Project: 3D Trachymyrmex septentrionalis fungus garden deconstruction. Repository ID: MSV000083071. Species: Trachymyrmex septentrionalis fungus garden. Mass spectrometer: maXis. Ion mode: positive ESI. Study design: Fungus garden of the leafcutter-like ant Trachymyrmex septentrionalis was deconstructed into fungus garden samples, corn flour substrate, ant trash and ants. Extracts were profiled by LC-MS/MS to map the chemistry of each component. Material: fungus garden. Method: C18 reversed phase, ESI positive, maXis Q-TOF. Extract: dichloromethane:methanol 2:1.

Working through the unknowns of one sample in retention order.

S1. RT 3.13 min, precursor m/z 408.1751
152.108, 43.5 C9H14NO+
166.050, 100.0 C8H8NO3+
167.056, 14.1
178.051, 7.8 C9H8NO3+
204.066, 28.9 C11H10NO3+
205.068, 6.3
232.063, 4.3 C12H10NO4+
234.111, 17.8
249.086, 4.5 C12H13N2O4+
Interpretation: Ion formula probably C19H26N3O7+.

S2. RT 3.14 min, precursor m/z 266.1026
137.093, 4.4
146.060, 5.8 C9H8NO+
156.071, 4.7
160.041, 4.0 C9H6NO2+
166.053, 33.3
166.085, 5.6
167.045, 5.5
177.054, 4.0
178.051, 40.0 C9H8NO3+
179.047, 11.8
189.066, 5.1
190.957, 5.6
193.084, 4.7
215.038, 4.9
220.096, 100.0 C12H14NO3+
221.101, 12.6
227.059, 4.2
229.128, 4.1
254.069, 4.3
256.948, 4.1
Interpretation: C13H16NO5+; most likely C13H15NO5 as [M+H]+. No structure assigned. This scan alone may not settle the call.

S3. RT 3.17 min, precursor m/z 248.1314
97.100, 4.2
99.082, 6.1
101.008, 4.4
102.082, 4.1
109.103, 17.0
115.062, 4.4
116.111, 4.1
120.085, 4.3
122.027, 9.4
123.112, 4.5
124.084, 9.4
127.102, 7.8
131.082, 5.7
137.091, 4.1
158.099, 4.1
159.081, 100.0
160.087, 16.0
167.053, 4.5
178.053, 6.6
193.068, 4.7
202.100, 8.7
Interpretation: Ion formula probably C11H22NO3S+. This scan alone may not settle the call. Some main peaks are unassigned, so the spectrum may be mixed.

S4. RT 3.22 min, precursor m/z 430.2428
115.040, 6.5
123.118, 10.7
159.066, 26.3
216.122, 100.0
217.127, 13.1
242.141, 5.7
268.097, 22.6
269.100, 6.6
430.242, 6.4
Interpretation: Ion formula probably C21H36NO8+. This scan alone may not settle the call.

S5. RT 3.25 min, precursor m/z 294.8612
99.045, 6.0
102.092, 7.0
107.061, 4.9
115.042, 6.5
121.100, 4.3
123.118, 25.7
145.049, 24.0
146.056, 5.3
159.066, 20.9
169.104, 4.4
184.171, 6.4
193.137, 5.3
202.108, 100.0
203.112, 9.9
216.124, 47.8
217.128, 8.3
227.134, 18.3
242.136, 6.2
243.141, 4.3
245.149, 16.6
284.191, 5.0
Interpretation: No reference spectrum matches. No formula scored well.

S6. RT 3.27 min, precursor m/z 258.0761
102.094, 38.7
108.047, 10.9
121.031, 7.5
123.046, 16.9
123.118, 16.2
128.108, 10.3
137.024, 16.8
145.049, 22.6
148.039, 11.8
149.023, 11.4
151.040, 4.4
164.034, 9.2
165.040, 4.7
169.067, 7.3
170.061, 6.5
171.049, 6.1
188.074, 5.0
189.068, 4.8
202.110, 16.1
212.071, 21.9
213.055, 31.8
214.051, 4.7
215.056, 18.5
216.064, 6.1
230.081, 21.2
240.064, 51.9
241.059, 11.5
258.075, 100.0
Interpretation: Ion formula probably C14H12NO4+. This scan alone may not settle the call.

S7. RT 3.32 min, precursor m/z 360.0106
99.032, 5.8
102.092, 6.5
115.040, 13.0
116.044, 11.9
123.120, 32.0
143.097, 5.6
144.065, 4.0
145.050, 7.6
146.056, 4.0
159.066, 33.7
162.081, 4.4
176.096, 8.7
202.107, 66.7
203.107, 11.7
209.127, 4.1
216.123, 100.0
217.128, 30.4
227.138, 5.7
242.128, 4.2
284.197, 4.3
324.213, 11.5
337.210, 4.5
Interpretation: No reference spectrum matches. No formula scored well. Small ions: 115.040 C5H7O3+, 102.092 C5H12NO+.

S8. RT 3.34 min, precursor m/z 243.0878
95.087, 4.4
101.025, 4.8
118.053, 4.5
130.071, 5.1
131.071, 5.9
149.006, 4.4
157.064, 6.5
170.073, 9.8 C10H8N3+
172.088, 100.0 C10H10N3+
173.089, 9.2
174.105, 4.1
176.085, 5.3
182.069, 6.2
184.087, 4.7 C11H10N3+
190.098, 8.7
191.072, 4.0
197.038, 4.0
197.092, 4.0
198.065, 54.7
199.063, 10.0 C10H7N4O+
200.081, 8.9
201.085, 6.0
211.144, 4.6
216.077, 90.0 C11H10N3O2+
217.080, 11.2
220.105, 10.6
243.088, 57.5 C12H11N4O2+ precursor
Interpretation: [M+H]+ of C12H10N4O2, probably lumichrome, Cc1cc2nc3[nH]c(=O)[nH]c(=O)c3nc2cc1C. Likely class: Pteridines and derivatives.
Candidates for C12H10N4O2 [M+H]+, with the chance of each: lumichrome, Cc1cc2nc3[nH]c(=O)[nH]c(=O)c3nc2cc1C 0.85; none of these 0.15
